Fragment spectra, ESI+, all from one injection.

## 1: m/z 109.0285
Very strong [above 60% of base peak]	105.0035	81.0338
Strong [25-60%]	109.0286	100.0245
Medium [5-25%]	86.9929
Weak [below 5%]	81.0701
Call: Tentatively 1,4-benzoquinone, O=C1C=CC(=O)C=C1 (C6H4O2, [M+H]+). Elutes at 47 s.

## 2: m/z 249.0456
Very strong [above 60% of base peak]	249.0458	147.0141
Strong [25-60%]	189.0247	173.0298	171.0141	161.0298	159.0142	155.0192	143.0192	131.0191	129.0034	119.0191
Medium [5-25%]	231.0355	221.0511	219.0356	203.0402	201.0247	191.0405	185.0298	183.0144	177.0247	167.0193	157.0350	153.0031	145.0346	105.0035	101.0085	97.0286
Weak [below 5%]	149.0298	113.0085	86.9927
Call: Neutral losses: H2O to 231.0355, C2H4O2 to 189.0247, CH2O2 + H2O to 185.0298. Elutes at 49 s.

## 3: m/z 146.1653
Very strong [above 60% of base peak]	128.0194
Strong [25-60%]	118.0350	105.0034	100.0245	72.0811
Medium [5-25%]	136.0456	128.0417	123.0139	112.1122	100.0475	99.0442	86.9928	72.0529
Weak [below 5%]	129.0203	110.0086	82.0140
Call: Ion formula C7H20N3+; adduct and structure open. Some main peaks are unassigned, so the spectrum may be mixed. Elutes at 48 s.

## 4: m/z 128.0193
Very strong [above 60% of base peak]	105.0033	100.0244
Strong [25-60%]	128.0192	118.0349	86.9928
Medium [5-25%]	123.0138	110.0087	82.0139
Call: Probably not a sample metabolite as such: magnesium adduct ion, MgC3H6NO3+. Elutes at 47 s.

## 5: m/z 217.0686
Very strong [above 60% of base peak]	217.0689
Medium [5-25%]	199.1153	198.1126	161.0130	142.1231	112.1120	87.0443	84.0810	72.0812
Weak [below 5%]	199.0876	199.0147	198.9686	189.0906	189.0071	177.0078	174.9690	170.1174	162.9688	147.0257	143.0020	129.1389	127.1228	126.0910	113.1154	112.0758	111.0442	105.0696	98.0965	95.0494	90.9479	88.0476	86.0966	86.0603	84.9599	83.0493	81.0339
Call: Likely inorganic or metal-containing ion. A better scan would help confirm this. Elutes at 45 s.

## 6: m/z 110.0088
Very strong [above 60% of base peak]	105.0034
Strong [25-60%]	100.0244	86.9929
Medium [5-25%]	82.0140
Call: Probably not a sample metabolite as such: magnesium adduct ion, MgC3H4NO2+. Elutes at 47 s.

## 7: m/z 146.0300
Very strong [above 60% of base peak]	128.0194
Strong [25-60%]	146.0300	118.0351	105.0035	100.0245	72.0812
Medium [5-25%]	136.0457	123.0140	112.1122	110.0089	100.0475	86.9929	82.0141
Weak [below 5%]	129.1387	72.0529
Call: Probably not a sample metabolite as such: magnesium adduct ion, MgC3H8NO4+. Elutes at 49 s.

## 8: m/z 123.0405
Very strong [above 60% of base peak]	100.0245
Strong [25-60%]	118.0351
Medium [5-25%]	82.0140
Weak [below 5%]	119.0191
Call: Probably not a sample metabolite as such: magnesium adduct ion, MgC4H7N2O+. Elutes at 49 s.

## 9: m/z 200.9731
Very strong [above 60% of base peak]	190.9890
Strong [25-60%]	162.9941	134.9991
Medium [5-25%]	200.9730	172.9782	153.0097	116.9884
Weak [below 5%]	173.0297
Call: Probably not a sample metabolite as such: calcium adduct ion, CaC8H3NO3+. Elutes at 48 s.

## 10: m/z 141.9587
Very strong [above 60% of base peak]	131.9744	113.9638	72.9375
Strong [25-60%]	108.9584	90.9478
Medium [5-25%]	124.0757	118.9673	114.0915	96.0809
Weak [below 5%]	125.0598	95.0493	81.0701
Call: Likely inorganic or metal-containing ion. Elutes at 43 s.

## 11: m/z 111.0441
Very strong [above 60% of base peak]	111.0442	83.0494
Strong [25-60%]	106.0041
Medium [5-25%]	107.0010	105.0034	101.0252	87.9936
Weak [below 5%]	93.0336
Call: Ion C6H7O2+, likely [M+H]+ of C6H6O2; structure open. Elutes at 46 s.
Peak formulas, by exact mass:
- 83.0494 C5H7O+ (CO lost)
- 93.0336 C6H5O+ (H2O lost)
- 111.0442 C6H7O2+ (precursor)
Ranked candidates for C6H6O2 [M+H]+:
- Hydroquinone, Oc1ccc(O)cc1: 0.09
- Resorcinol, Oc1cccc(O)c1: 0.06
- Catechol, Oc1ccccc1O: 0.06
- 5-Methylfurfural, Cc1ccc(C=O)o1: 0.04
- other: 0.75

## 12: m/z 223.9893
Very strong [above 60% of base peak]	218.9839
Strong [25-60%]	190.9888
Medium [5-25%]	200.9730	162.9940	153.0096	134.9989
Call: Likely metal adduct ion. Elutes at 49 s.

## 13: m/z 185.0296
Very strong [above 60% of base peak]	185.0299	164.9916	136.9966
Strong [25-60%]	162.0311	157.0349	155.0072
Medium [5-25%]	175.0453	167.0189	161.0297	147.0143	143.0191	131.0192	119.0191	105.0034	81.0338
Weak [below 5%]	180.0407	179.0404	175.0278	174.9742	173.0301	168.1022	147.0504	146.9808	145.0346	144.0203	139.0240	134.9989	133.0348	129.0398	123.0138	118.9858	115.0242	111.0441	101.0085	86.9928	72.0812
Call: Neutral losses: H2O to 167.0189, CO to 157.0349. Elutes at 49 s.

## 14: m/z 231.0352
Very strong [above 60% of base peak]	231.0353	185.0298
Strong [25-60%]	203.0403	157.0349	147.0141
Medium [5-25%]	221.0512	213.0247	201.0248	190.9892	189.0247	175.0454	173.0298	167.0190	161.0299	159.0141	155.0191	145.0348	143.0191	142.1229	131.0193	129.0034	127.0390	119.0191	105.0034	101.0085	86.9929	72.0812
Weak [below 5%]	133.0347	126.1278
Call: Neutral losses: H2O to 213.0247, CO to 203.0403, CH2O2 to 185.0298, C2H2O3 to 157.0349. Elutes at 48 s.

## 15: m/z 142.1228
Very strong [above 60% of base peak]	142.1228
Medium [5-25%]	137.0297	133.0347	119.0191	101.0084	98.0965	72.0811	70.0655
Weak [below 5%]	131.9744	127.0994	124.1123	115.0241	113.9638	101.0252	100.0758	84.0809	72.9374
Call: Ion formula C8H16NO+; adduct and structure open. Possibly formed in the source. Elutes at 49 s.

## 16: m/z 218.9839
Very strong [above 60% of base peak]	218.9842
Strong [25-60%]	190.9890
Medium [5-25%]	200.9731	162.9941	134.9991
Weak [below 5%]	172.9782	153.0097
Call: Probably not a sample metabolite as such: calcium adduct ion, CaC8H5NO4+. Elutes at 48 s.

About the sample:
Species: Solanum lycopersicum
Mass spectrometer: Q Exactive
Material: Core
Extract: methanol-water (1:1)
Method: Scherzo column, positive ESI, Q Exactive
Title: Tomato Endophyte Positive Mode
Keywords: Tomato, Endophyte
MassIVE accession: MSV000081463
